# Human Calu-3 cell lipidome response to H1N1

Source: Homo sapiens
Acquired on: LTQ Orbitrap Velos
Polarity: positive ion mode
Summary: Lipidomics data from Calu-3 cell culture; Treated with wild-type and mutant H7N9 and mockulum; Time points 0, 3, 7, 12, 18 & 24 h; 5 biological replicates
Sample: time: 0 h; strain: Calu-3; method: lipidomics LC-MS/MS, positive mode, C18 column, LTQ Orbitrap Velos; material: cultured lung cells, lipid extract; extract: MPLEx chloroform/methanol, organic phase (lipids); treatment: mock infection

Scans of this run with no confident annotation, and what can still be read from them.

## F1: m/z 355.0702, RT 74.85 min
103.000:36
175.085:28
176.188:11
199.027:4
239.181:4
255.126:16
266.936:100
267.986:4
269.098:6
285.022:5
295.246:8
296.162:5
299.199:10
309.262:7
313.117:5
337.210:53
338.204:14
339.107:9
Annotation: Reads as siloxane background ion. A better scan would help confirm this.

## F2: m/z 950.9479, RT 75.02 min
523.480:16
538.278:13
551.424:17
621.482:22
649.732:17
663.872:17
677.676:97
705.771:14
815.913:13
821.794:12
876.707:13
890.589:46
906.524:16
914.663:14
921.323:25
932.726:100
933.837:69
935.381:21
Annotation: Ion formula probably C61H124NO5+.

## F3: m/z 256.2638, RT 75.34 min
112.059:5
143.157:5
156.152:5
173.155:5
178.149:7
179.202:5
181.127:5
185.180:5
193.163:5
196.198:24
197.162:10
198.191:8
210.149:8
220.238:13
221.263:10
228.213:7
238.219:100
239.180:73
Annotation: Ion formula probably C16H34NO+. Some main peaks are unassigned, so the spectrum may be mixed.

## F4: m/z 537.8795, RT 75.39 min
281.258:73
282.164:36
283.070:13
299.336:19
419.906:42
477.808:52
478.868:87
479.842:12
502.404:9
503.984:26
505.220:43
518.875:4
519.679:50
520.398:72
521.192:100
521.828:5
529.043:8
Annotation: Reads as inorganic or metal-containing ion. A better scan would help confirm this.

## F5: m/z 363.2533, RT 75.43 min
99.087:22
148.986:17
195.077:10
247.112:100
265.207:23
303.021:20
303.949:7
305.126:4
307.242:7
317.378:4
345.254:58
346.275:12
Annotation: Ion formula probably C22H35O4+. A better scan would help confirm this. Some main peaks are unassigned, so the spectrum may be mixed.

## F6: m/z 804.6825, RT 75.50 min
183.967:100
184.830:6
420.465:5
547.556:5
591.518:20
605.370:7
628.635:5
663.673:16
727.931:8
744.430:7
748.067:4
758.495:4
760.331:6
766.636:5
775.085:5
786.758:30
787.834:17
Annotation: Ion formula probably C46H95NO7P+. A better scan would help confirm this.

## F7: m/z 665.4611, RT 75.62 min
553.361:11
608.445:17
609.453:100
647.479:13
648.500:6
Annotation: Ion formula probably C42H64O4P+. The selected precursor is its M+2 isotope peak.

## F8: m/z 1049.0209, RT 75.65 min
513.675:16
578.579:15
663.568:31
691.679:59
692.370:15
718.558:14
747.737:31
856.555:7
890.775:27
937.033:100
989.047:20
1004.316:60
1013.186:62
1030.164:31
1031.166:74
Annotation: Ion formula probably C67H134NO6+.

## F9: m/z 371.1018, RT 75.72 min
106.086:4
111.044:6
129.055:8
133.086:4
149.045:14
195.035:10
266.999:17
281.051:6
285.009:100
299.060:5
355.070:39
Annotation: Fragments with one fitting formula: 129.055 C6H9O3+, 111.044 C6H7O2+. No formula scored well. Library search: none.

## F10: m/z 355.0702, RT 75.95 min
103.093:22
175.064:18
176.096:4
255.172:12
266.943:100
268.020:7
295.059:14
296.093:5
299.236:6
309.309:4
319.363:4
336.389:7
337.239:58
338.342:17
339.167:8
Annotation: Reads as siloxane background ion. A better scan would help confirm this.

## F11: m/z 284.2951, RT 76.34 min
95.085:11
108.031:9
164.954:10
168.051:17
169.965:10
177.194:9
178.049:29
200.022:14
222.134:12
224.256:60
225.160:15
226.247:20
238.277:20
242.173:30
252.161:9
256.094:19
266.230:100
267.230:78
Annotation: Ion formula probably C18H38NO+. Some main peaks are unassigned, so the spectrum may be mixed.

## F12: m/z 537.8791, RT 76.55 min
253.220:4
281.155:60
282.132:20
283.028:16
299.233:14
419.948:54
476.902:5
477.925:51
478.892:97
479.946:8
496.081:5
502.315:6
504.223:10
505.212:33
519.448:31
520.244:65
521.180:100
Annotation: Reads as inorganic or metal-containing ion. A better scan would help confirm this.

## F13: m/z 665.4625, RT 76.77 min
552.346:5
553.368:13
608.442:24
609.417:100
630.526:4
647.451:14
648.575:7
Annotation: Ion formula probably C42H64O4P+. The selected precursor is its M+2 isotope peak.

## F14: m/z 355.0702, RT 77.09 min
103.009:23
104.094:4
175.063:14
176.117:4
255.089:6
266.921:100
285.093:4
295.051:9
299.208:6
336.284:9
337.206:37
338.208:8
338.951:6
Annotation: Reads as siloxane background ion. A better scan would help confirm this.

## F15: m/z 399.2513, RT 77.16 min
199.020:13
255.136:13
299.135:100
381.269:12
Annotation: Ion formula C18H40O7P+; adduct and structure open. A better scan would help confirm this. Some main peaks are unassigned, so the spectrum may be mixed.

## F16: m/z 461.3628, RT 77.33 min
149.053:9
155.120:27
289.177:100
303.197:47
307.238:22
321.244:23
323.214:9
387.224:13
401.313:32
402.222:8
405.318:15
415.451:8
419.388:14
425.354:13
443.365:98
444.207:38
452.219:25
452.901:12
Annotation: Ion formula probably C29H49O4+.

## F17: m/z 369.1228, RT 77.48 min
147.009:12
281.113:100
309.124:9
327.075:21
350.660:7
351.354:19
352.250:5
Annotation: Reads as siloxane background ion. A better scan would help confirm this.

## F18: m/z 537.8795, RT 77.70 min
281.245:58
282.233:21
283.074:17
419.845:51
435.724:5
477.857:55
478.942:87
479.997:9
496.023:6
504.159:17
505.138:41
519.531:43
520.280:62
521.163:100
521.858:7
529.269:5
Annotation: Reads as inorganic or metal-containing ion. A better scan would help confirm this.

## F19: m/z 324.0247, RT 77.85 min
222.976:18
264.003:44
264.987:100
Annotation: Reads as inorganic or metal-containing ion. A better scan would help confirm this.

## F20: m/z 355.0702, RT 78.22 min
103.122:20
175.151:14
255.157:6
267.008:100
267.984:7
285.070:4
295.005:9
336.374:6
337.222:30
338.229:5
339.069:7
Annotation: Reads as siloxane background ion. A better scan would help confirm this.

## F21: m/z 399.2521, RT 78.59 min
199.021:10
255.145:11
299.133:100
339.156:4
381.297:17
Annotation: Ion formula C18H40O7P+; adduct and structure open. A better scan would help confirm this. Some main peaks are unassigned, so the spectrum may be mixed.

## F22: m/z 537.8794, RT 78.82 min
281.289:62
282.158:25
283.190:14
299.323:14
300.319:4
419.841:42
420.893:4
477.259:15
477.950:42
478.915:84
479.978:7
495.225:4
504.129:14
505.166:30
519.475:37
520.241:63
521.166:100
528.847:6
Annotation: Reads as inorganic or metal-containing ion. A better scan would help confirm this.

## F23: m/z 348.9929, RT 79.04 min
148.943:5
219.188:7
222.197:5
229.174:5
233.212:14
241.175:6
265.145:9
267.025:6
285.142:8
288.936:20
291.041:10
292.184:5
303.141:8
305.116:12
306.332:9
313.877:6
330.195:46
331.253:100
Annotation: Reads as inorganic or metal-containing ion. A better scan would help confirm this.

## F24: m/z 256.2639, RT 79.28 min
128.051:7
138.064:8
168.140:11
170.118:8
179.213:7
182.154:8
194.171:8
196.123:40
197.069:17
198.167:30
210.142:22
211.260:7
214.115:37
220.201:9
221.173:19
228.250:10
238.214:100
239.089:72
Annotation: Ion formula probably C16H34NO+. Some main peaks are unassigned, so the spectrum may be mixed.

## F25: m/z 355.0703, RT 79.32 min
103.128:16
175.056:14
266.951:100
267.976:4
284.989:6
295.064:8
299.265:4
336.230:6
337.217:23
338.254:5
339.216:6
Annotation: Reads as siloxane background ion. A better scan would help confirm this.
